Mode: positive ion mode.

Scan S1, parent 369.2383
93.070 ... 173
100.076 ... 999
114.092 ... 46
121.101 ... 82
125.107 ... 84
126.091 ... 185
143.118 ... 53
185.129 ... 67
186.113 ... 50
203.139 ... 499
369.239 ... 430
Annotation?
Tentative composition C19H33N2O5+. (p = 0.81). Observed at 4.2 min.
Fragment ions: m/z 93.070 C7H9+ | m/z 100.076 C5H10NO+ | m/z 114.092 C6H12NO+ | m/z 125.107 C7H13N2+ | m/z 126.091 C7H12NO+ | m/z 143.118 C7H15N2O+ | m/z 185.129 C9H17N2O2+ loss of C10H16O3 | m/z 186.113 C9H16NO3+ loss of C10H17NO2 | m/z 203.139 C9H19N2O3+ loss of C10H14O2 | m/z 369.239 C19H33N2O5+ (precursor)

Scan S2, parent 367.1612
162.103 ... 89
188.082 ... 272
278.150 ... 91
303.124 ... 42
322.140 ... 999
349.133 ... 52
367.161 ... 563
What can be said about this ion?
Tentative composition C16H23N4O6+. Observed at 4.2 min.

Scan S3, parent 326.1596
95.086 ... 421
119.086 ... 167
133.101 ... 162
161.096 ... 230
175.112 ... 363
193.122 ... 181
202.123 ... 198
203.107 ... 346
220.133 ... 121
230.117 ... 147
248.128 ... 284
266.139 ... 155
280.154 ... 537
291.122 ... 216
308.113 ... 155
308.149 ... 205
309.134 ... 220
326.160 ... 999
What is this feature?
Likely formula C16H23NO6 ([M+H]+, ion C16H24NO6+). (p = 0.88). Observed at 4.2 min.
Fragment ions: m/z 95.086 C7H11+ | m/z 119.086 C9H11+ | m/z 161.096 C11H13O+ loss of C5H11NO5 | m/z 175.112 C12H15O+ loss of C4H9NO5 | m/z 193.122 C12H17O2+ loss of C4H7NO4 | m/z 202.123 C13H16NO+ loss of C3H8O5 | m/z 203.107 C13H15O2+ loss of C3H9NO4 | m/z 220.133 C13H18NO2+ loss of C3H6O4 | m/z 230.117 C14H16NO2+ loss of C2H8O4 | m/z 248.128 C14H18NO3+ loss of C2H6O3 | m/z 266.139 C14H20NO4+ loss of C2H4O2 | m/z 308.149 C16H22NO5+ loss of H2O | m/z 309.134 C16H21O6+ loss of NH3 | m/z 326.160 C16H24NO6+ (precursor)

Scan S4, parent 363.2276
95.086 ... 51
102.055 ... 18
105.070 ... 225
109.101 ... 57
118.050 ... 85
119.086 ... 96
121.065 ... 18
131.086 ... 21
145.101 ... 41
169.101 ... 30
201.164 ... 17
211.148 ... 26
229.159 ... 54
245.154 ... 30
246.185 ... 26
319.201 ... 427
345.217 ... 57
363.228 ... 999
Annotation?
Ion formula C20H31N2O4+; adduct and structure open. (p = 0.92). Observed at 4.2 min.
Fragment ions: m/z 95.086 C7H11+ | m/z 102.055 C4H8NO2+ | m/z 105.070 C8H9+ | m/z 109.101 C8H13+ | m/z 118.050 C4H8NO3+ | m/z 119.086 C9H11+ | m/z 121.065 C8H9O+ | m/z 131.086 C10H11+ | m/z 169.101 C13H13+ loss of C7H18N2O4 | m/z 201.164 C15H21+ loss of C5H10N2O4 | m/z 211.148 C16H19+ loss of C4H12N2O4 | m/z 229.159 C16H21O+ loss of C4H10N2O3 | m/z 245.154 C16H21O2+ loss of C4H10N2O2 | m/z 246.185 C16H24NO+ loss of C4H7NO3 | m/z 363.228 C20H31N2O4+ (precursor)

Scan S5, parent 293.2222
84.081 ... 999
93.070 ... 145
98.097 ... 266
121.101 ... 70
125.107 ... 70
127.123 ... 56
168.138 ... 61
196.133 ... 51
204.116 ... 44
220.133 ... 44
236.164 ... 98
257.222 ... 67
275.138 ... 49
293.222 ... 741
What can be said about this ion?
Tentative composition C17H29N2O2+. Another ion of the same compound would help confirm this. (p = 0.77). Observed at 4.2 min.
Fragment ions: m/z 84.081 C5H10N+ | m/z 93.070 C7H9+ | m/z 98.097 C6H12N+ loss of C11H17NO2 | m/z 125.107 C7H13N2+ loss of C10H16O2 | m/z 127.123 C7H15N2+ loss of C10H14O2 | m/z 168.138 C10H18NO+ loss of C7H11NO | m/z 196.133 C11H18NO2+ loss of C6H11N | m/z 220.133 C13H18NO2+ loss of C4H11N | m/z 236.164 C14H22NO2+ loss of C3H7N | m/z 293.222 C17H29N2O2+ (precursor)

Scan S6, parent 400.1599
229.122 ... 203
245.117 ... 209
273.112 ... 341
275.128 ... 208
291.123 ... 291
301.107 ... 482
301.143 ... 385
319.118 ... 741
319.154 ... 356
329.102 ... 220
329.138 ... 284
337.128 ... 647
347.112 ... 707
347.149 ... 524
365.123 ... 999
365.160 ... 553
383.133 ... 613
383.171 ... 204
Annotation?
Likely formula C18H22O9 ([M+NH4]+, ion C18H26NO9+). (p = 0.99). Observed at 4.2 min.
Fragment ions: m/z 229.122 C15H17O2+ loss of C3H9NO7 | m/z 245.117 C15H17O3+ loss of C3H9NO6 | m/z 273.112 C16H17O4+ loss of C2H9NO5 | m/z 275.128 C16H19O4+ loss of C2H7NO5 | m/z 291.123 C16H19O5+ loss of C2H7NO4 | m/z 301.107 C17H17O5+ loss of CH9NO4 | m/z 319.118 C17H19O6+ loss of CH7NO3 | m/z 337.128 C17H21O7+ loss of CH5NO2

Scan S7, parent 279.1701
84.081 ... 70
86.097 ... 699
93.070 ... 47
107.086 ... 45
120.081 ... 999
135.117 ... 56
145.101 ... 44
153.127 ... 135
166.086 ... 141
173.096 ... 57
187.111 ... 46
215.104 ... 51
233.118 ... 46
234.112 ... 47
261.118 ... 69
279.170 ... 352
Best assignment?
Tentatively H-Leu-Phe-OH, CC(C)CC(N)C(=O)NC(Cc1ccccc1)C(=O)O or a related isomer (C15H22N2O3, [M+H]+). (p = 0.69). Observed at 4.3 min.
Fragment ions: m/z 84.081 C5H10N+ loss of C10H13NO3 | m/z 86.097 C5H12N+ loss of C10H11NO3 | m/z 93.070 C7H9+ loss of C8H14N2O3 | m/z 107.086 C8H11+ loss of C7H12N2O3 | m/z 120.081 C8H10N+ loss of C7H13NO3 | m/z 135.117 C10H15+ loss of C5H8N2O3 | m/z 153.127 C10H17O+ loss of C5H6N2O2 | m/z 166.086 C9H12NO2+ loss of C6H11NO | m/z 173.096 C12H13O+ loss of C3H10N2O2 | m/z 187.111 C13H15O+ loss of C2H8N2O2 | m/z 233.118 C14H17O3+ loss of CH6N2 | m/z 234.112 C13H16NO3+ loss of C2H7N | m/z 279.170 C15H23N2O3+ (precursor)
Possible structures for C15H22N2O3 [M+H]+ (probability): H-Leu-Phe-OH, CC(C)CC(N)C(=O)NC(Cc1ccccc1)C(=O)O (0.49) | H-Ile-Phe, CCC(C)C(N)C(=O)NC(Cc1ccccc1)C(=O)O (0.06) | not listed (0.45)

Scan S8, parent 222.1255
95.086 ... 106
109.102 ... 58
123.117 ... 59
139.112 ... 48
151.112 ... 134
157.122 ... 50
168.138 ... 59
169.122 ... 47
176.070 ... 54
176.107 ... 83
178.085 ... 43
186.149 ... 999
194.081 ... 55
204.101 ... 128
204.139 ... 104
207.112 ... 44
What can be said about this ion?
Mass differences fit HCl to 186.149. Low-mass fragments fit 151.112 C10H15O+, 123.117 C9H15+, 109.102 C8H13+, 95.086 C7H11+. Observed at 4.3 min.

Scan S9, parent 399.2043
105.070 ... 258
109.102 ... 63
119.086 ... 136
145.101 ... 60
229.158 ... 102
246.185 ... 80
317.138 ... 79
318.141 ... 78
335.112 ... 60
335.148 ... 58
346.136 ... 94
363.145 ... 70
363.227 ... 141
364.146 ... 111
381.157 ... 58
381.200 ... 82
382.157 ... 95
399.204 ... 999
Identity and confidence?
Low-mass fragments fit 119.086 C9H11+, 109.102 C8H13+, 105.070 C8H9+. Observed at 4.4 min.

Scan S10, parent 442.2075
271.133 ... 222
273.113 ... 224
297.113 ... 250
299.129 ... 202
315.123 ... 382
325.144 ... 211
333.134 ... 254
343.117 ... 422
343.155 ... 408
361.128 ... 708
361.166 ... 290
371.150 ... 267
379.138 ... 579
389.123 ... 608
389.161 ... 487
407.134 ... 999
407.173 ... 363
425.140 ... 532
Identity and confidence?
Likely formula C21H28O9 ([M+NH4]+, ion C21H32NO9+). This scan alone may not settle the call. (p = 0.84). Observed at 4.4 min.
Fragment ions: m/z 297.113 C18H17O4+ loss of C3H15NO5 | m/z 299.129 C18H19O4+ loss of C3H13NO5 | m/z 315.123 C18H19O5+ loss of C3H13NO4 | m/z 325.144 C20H21O4+ loss of CH11NO5 | m/z 333.134 C18H21O6+ loss of C3H11NO3 | m/z 343.155 C20H23O5+ loss of CH9NO4 | m/z 361.128 C19H21O7+ loss of C2H11NO2 | m/z 361.166 C20H25O6+ loss of CH7NO3 | m/z 371.150 C21H23O6+ loss of H9NO3 | m/z 389.161 C21H25O7+ loss of 2 H2O + NH3

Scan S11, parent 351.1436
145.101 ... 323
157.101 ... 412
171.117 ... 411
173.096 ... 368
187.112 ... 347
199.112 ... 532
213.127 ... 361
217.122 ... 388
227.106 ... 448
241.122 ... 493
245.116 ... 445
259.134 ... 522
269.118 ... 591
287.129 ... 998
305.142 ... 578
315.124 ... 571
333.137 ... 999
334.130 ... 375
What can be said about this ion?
Mass differences fit 2 H2O to 315.124, CH2O2 + H2O to 287.129. Low-mass fragments fit 171.117 C13H15+, 157.101 C12H13+. Observed at 4.4 min.

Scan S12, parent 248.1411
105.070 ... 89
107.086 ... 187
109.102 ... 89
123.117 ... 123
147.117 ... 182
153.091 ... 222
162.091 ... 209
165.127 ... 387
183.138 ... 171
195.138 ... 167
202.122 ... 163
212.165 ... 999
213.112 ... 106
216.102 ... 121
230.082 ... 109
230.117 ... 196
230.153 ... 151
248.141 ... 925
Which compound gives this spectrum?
Mass differences fit HCl to 212.165. Low-mass fragments fit 165.127 C11H17O+, 147.117 C11H15+, 123.117 C9H15+, 109.102 C8H13+, 107.086 C8H11+, 105.070 C8H9+. Observed at 4.4 min.

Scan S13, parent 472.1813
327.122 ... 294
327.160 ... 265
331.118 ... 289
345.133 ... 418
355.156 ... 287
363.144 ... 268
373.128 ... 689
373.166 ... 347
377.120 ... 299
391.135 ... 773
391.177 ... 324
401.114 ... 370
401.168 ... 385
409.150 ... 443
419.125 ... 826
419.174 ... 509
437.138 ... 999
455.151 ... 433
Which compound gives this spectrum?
Ion formula C21H30NO11+; adduct and structure open. Observed at 4.4 min.

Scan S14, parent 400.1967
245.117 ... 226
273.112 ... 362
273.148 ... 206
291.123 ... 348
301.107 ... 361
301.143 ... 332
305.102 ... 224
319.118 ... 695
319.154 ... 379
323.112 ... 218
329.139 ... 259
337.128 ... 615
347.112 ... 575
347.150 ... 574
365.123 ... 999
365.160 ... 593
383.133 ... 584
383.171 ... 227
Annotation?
Likely formula C19H26O8 ([M+NH4]+, ion C19H30NO8+). (p = 0.95). Observed at 4.4 min.
Fragment ions: m/z 273.112 C16H17O4+ loss of C3H13NO4 | m/z 273.148 C17H21O3+ loss of C2H9NO5 | m/z 291.123 C16H19O5+ loss of C3H11NO3 | m/z 301.107 C17H17O5+ loss of C2H13NO3 | m/z 301.143 C18H21O4+ loss of CH9NO4 | m/z 305.102 C16H17O6+ loss of C3H13NO2 | m/z 319.118 C17H19O6+ loss of C2H11NO2 | m/z 319.154 C18H23O5+ loss of CH7NO3 | m/z 329.139 C19H21O5+ loss of H9NO3 | m/z 337.128 C17H21O7+ loss of C2H9NO | m/z 347.150 C19H23O6+ loss of 2 H2O + NH3 | m/z 365.160 C19H25O7+ loss of H2O + NH3 | m/z 383.171 C19H27O8+ loss of NH3

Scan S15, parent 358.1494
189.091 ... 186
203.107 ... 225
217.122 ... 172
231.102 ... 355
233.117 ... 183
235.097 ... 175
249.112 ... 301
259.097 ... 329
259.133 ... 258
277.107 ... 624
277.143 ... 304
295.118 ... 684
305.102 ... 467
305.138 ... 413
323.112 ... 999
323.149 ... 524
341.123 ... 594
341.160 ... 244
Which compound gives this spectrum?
Likely formula C16H20O8 ([M+NH4]+, ion C16H24NO8+). (p = 0.96). Observed at 4.4 min.
Fragment ions: m/z 189.091 C12H13O2+ loss of C4H11NO6 | m/z 203.107 C13H15O2+ loss of C3H9NO6 | m/z 217.122 C14H17O2+ loss of C2H7NO6 | m/z 231.102 C14H15O3+ loss of C2H9NO5 | m/z 233.117 C14H17O3+ loss of C2H7NO5 | m/z 235.097 C13H15O4+ loss of C3H9NO4 | m/z 249.112 C14H17O4+ loss of C2H7NO4 | m/z 259.097 C15H15O4+ loss of CH9NO4 | m/z 277.107 C15H17O5+ loss of CH7NO3 | m/z 295.118 C15H19O6+ loss of CH5NO2

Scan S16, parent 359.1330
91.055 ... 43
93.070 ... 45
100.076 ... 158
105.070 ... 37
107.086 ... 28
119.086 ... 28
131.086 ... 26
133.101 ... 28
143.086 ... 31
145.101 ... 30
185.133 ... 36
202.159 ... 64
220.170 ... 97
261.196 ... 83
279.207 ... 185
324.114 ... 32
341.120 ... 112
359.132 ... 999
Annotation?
Low-mass fragments fit 143.086 C11H11+, 131.086 C10H11+, 119.086 C9H11+, 107.086 C8H11+, 105.070 C8H9+, 100.076 C5H10NO+, 93.070 C7H9+, 91.055 C7H7+. Often a marker: 91.055 (benzyl or tropylium); isomers are possible. Observed at 4.5 min.

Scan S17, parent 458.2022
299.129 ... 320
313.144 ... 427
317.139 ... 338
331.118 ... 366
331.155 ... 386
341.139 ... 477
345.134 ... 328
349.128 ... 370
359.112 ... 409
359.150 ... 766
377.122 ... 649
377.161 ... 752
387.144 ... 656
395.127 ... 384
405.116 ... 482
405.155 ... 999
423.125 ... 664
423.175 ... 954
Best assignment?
Likely formula C21H28O10 ([M+NH4]+, ion C21H32NO10+). (p = 0.86). Observed at 4.5 min.
Fragment ions: m/z 299.129 C18H19O4+ loss of C3H13NO6 | m/z 313.144 C19H21O4+ loss of C2H11NO6 | m/z 317.139 C18H21O5+ loss of C3H11NO5 | m/z 331.118 C18H19O6+ loss of C3H13NO4 | m/z 331.155 C19H23O5+ loss of C2H9NO5 | m/z 341.139 C20H21O5+ loss of CH11NO5 | m/z 345.134 C19H21O6+ loss of C2H11NO4 | m/z 349.128 C18H21O7+ loss of C3H11NO3 | m/z 359.150 C20H23O6+ loss of CH9NO4 | m/z 377.161 C20H25O7+ loss of CH7NO3 | m/z 387.144 C21H23O7+ loss of H9NO3 | m/z 405.155 C21H25O8+ loss of 2 H2O + NH3

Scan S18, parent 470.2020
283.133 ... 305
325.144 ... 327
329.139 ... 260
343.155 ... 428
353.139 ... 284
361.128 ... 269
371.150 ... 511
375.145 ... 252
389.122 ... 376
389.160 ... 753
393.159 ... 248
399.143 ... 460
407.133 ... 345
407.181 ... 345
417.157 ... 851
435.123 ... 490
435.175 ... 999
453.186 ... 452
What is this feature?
Ion formula C22H32NO10+; adduct and structure open. (p = 0.99). Observed at 4.5 min.
Fragment ions: m/z 325.144 C20H21O4+ loss of C2H11NO6 | m/z 329.139 C19H21O5+ loss of C3H11NO5 | m/z 343.155 C20H23O5+ loss of C2H9NO5 | m/z 353.139 C21H21O5+ loss of CH11NO5 | m/z 361.128 C19H21O7+ loss of C3H11NO3 | m/z 371.150 C21H23O6+ loss of CH9NO4 | m/z 375.145 C20H23O7+ loss of C2H9NO3 | m/z 389.160 C21H25O7+ loss of CH7NO3 | m/z 407.181 C17H29NO10+• | m/z 417.157 C22H25O8+ loss of 2 H2O + NH3

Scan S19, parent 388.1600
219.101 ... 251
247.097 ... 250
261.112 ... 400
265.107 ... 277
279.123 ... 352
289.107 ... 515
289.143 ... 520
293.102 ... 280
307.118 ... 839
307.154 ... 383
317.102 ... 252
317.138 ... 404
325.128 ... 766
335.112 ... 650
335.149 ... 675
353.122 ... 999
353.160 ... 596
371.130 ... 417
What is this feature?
Likely formula C17H22O9 ([M+NH4]+, ion C17H26NO9+). (p = 0.97). Observed at 4.6 min.
Fragment ions: m/z 247.097 C14H15O4+ loss of C3H11NO5 | m/z 261.112 C15H17O4+ loss of C2H9NO5 | m/z 265.107 C14H17O5+ loss of C3H9NO4 | m/z 279.123 C15H19O5+ loss of C2H7NO4 | m/z 289.107 C16H17O5+ loss of CH9NO4 | m/z 293.102 C15H17O6+ loss of C2H9NO3 | m/z 307.118 C16H19O6+ loss of CH7NO3 | m/z 325.128 C16H21O7+ loss of CH5NO2

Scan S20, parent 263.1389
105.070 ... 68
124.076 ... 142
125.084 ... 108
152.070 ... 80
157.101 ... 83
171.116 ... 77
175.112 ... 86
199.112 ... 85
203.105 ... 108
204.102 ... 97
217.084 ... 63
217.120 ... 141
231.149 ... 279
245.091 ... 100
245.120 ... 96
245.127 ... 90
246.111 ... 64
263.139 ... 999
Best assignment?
Tentative composition C14H19N2O3+. This scan alone may not settle the call. (p = 0.85). Observed at 4.6 min.
Fragment ions: m/z 105.070 C8H9+ loss of C6H10N2O3 | m/z 124.076 C7H10NO+ loss of C7H9NO2 | m/z 152.070 C8H10NO2+ loss of C6H9NO | m/z 157.101 C12H13+ loss of C2H6N2O3 | m/z 171.116 C13H15+ loss of CH4N2O3 | m/z 175.112 C12H15O+ loss of C2H4N2O2 | m/z 204.102 C12H14NO2+ loss of C2H5NO | m/z 263.139 C14H19N2O3+ (precursor)
Possible structures for C14H18N2O3 [M+H]+ (probability): Reposal, CCC1(C2=CC3CCC(C2)C3)C(=O)NC(=O)NC1=O (0.23) | Methohexital, C=CCC1(C(C)C#CCC)C(=O)NC(=O)N(C)C1=O (0.09) | not listed (0.68)

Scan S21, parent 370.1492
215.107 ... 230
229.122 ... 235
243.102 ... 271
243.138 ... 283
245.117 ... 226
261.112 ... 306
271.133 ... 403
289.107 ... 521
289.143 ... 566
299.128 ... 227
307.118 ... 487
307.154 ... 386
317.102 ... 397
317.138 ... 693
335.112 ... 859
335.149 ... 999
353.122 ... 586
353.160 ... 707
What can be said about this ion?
Likely formula C17H20O8 ([M+NH4]+, ion C17H24NO8+). Observed at 4.6 min.

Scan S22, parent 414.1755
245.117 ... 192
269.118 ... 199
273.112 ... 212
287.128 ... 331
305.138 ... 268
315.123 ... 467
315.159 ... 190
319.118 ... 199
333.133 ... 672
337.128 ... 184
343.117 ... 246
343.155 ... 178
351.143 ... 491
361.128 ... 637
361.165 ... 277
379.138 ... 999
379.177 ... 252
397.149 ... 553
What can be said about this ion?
Likely formula C19H24O9 ([M+NH4]+, ion C19H28NO9+). (p = 0.99). Observed at 4.6 min.
Fragment ions: m/z 269.118 C17H17O3+ loss of C2H11NO6 | m/z 273.112 C16H17O4+ loss of C3H11NO5 | m/z 287.128 C17H19O4+ loss of C2H9NO5 | m/z 305.138 C17H21O5+ loss of C2H7NO4 | m/z 315.123 C18H19O5+ loss of CH9NO4 | m/z 319.118 C17H19O6+ loss of C2H9NO3 | m/z 333.133 C18H21O6+ loss of CH7NO3 | m/z 337.128 C17H21O7+ loss of C2H7NO2

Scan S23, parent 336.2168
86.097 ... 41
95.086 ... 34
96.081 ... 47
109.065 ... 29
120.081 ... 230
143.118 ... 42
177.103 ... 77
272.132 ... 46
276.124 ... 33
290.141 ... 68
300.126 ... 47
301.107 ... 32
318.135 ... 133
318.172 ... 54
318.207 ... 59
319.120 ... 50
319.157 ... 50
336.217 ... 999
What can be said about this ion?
Tentative composition C19H30NO4+. This scan alone may not settle the call. Observed at 4.7 min.

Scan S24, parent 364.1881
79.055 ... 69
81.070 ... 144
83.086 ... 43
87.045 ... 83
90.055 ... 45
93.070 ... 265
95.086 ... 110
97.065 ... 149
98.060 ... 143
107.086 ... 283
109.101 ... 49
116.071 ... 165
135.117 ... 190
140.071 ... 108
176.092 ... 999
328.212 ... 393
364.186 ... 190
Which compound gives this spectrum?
Mass differences fit HCl to 328.212. Low-mass fragments fit 140.071 C7H10NO2+, 135.117 C10H15+, 116.071 C5H10NO2+, 107.086 C8H11+, 98.060 C5H8NO+, 97.065 C6H9O+, 95.086 C7H11+, 93.070 C7H9+, 87.045 C4H7O2+, 81.070 C6H9+, 79.055 C6H7+. Observed at 4.7 min.

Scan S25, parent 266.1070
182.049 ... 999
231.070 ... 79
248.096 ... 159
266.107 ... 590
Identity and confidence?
[M+H]+ of C11H15N5OS, probably CSc1nc(NCC=C(C)CO)c2[nH]cnc2n1. (p = 0.80). Observed at 4.7 min.
Fragment ions: m/z 182.049 C6H8N5S+ from *Nc1nc(SC)nc2nc[nH]c12 | m/z 231.070 C11H11N4S+ loss of H2O + NH3 | m/z 266.107 C11H16N5OS+ (precursor)
Possible structures for C11H15N5OS [M+H]+ (probability): CSc1nc(NCC=C(C)CO)c2[nH]cnc2n1 (0.80) | not listed (0.20)

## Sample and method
Source given for the study: environmental samples
MS platform: Q Exactive
Preparation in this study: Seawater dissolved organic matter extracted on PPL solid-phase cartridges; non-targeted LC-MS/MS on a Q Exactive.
This injection: extract: PPL solid-phase extraction; setting: California Current Ecosystem, summer 2019; material: seawater dissolved organic matter, PPL extract
Project: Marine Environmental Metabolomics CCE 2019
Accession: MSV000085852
